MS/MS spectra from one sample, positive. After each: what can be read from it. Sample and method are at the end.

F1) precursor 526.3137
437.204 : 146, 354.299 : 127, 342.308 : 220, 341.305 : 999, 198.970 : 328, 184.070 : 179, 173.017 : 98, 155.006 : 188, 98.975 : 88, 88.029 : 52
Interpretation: Likely the lipid LPS 18:0 (C24H48NO9P, [M+H]+). This scan alone may not settle the call. Retention 7.4 min.
Peaks: 354.299 C21H40NO3+ (loss of C3H9O6P); 341.305 C21H41O3+ (loss of C3H8NO6P)

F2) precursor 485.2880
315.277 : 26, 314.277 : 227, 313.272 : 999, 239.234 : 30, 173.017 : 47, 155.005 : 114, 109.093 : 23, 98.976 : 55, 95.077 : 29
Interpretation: Likely the lipid LPG 16:0 (C22H45O9P, [M+H]+). Another ion of the same compound would help confirm this. Retention 7.4 min.
Peaks: 313.272 C19H37O3+ (loss of C3H9O6P)

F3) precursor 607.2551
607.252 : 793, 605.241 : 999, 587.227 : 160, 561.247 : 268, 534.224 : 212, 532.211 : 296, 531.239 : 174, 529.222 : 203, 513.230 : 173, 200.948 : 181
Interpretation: C35H35N4O6+; most likely C35H34N4O6 as [M+H]+. No structure assigned. Retention 7.9 min.
Peaks: 607.252 C35H35N4O6+ precursor; 561.247 C34H33N4O4+ (loss of CH2O2); 534.224 C32H30N4O4+•; 532.211 C34H30NO5+ (loss of CH5N3O); 531.239 C33H31N4O3+ (loss of C2H4O3); 529.222 C33H29N4O3+ (loss of C2H6O3)
Chance of each structure for C35H34N4O6 [M+H]+: C=Cc1c(C)c2cc3nc(cc4[nH]c(cc5nc(cc1[nH]2)C(C)=C5CCC(=O)O)c(C)c4C=CC(=O)O)C(CCC(=O)O)=C3C (0.29); C=CC1=C(C)C2=NC1=CC1=NC(=CC3=NC(=C(CC(=O)OC)C4=NC(=C2)C(C)=C4CCC(=O)O)C(C(=O)O)=C3C)C(CC)=C1C (in silico) (0.05); other (0.66)

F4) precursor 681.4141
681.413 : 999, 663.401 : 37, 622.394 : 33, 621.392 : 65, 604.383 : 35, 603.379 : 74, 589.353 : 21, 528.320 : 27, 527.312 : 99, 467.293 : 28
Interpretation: Likely Fucoxanthin, CC(=O)OC1CC(C)(C)C(=C=CC(C)=CC=CC(C)=CC=CC=C(C)C=CC=C(C)C(=O)CC23OC2(C)CC(O)CC3(C)C)C(C)(O)C1 (C42H58O6, [M+Na]+). Class: Prenol lipids. Retention 8.4 min.
Peaks: 681.413 C42H58NaO6+ precursor; 663.401 C42H56NaO5+ (loss of H2O); 621.392 C40H54NaO4+ (loss of C2H4O2); 603.379 C40H52NaO3+ (loss of C2H6O3); 528.320 C33H45NaO4+•; 527.312 C33H44NaO4+ (loss of C9H14O2)
Chance of each structure for C42H58O6 [M+Na]+: Fucoxanthin, CC(=O)OC1CC(C)(C)C(=C=CC(C)=CC=CC(C)=CC=CC=C(C)C=CC=C(C)C(=O)CC23OC2(C)CC(O)CC3(C)C)C(C)(O)C1 (0.80); CC(=O)OC1CC(C)(C)C2(C=CC(C)=CC=CC(C)=CC=CC=C(C)C=CC=C(C)C(=O)CC34OC3(C)CC(O)CC4(C)C)OC2(C)C1 (0.03); other (0.17)

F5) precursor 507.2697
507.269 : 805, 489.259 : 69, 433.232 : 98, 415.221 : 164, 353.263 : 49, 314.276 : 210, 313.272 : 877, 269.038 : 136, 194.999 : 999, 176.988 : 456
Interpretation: Ion formula C22H45NaO9P+; adduct and structure open. Retention 7.4 min.

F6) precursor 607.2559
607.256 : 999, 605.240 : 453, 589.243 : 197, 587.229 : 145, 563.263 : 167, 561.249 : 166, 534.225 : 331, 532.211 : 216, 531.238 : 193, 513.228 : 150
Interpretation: C35H35N4O6+; most likely C35H34N4O6 as [M+H]+. No structure assigned. Retention 7.8 min.
Peaks: 607.256 C35H35N4O6+ precursor; 589.243 C35H33N4O5+ (loss of H2O); 563.263 C34H35N4O4+ (loss of CO2); 561.249 C34H33N4O4+ (loss of CH2O2); 534.225 C34H32NO5+ (loss of CH3N3O); 532.211 C34H30NO5+ (loss of CH5N3O); 531.238 C33H31N4O3+ (loss of C2H4O3)
Chance of each structure for C35H34N4O6 [M+H]+: C=Cc1c(C)c2cc3nc(cc4[nH]c(cc5nc(cc1[nH]2)C(C)=C5CCC(=O)O)c(C)c4C=CC(=O)O)C(CCC(=O)O)=C3C (0.29); C=CC1=C(C)C2=NC1=CC1=NC(=CC3=NC(=C(CC(=O)OC)C4=NC(=C2)C(C)=C4CCC(=O)O)C(C(=O)O)=C3C)C(CC)=C1C (in silico) (0.05); other (0.66)

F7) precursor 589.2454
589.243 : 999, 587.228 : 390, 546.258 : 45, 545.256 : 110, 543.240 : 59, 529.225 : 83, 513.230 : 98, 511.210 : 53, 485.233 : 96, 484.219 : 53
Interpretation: Ion formula probably C35H33N4O5+. Retention 8.6 min.

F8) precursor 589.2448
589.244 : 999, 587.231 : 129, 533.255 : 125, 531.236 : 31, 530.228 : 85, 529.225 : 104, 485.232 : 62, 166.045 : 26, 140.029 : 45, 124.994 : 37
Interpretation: Ion formula C35H33N4O5+; adduct and structure open. This scan alone may not settle the call. Retention 8.5 min.

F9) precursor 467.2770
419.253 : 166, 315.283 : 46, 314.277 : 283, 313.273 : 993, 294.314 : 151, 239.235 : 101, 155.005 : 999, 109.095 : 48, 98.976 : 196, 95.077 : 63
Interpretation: Ion formula C22H44O8P+; adduct and structure open. This scan alone may not settle the call. Retention 7.5 min.
Peaks: 313.273 C19H37O3+ (loss of C3H7O5P)

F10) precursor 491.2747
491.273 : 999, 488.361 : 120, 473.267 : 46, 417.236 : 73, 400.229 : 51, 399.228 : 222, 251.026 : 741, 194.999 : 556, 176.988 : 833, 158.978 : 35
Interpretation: Ion formula C22H45NaO8P+; adduct and structure open. Retention 7.8 min.

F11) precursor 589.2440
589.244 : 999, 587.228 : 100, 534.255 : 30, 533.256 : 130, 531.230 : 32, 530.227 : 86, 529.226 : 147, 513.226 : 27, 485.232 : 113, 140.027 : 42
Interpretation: Ion formula probably C35H33N4O5+. This scan alone may not settle the call. Retention 8.5 min.

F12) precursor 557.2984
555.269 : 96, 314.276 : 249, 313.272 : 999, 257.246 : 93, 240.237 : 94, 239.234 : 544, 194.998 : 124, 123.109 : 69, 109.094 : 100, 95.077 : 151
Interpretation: Ion formula C25H49O11S+; adduct and structure open. This scan alone may not settle the call. Retention 7.3 min.

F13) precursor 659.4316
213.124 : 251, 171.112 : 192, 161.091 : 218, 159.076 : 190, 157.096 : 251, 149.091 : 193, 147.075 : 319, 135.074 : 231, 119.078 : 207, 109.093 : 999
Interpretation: Ion formula probably C42H59O6+. This scan alone may not settle the call. Much of the strong signal is not assigned to this ion. Retention 8.4 min.

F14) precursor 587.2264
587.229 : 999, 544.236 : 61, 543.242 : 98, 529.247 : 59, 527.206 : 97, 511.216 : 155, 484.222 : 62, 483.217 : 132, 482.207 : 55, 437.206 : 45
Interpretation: Neutral losses: C2H4O2 to 527.206. No formula scored well. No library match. Retention 7.6 min.

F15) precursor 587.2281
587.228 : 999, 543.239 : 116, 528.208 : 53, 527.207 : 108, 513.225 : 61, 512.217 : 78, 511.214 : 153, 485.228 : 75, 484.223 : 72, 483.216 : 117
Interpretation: Neutral losses: CO2 to 543.239, C2H4O2 to 527.207. No formula scored well. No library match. Retention 7.6 min.

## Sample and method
Sample origin: Kyphosus sandwicensis
Mass spectrometer: maXis
Preparation in this study: Gut section extracts analysed by untargeted LC-MS/MS on a maXis qTOF instrument; extraction blanks included.
Setting: farmed
Material: gut (foregut or midgut)
Treatment: Sargassum diet
Dataset: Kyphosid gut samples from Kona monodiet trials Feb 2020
Keywords: fish, seaweed, digestion, metabolomics
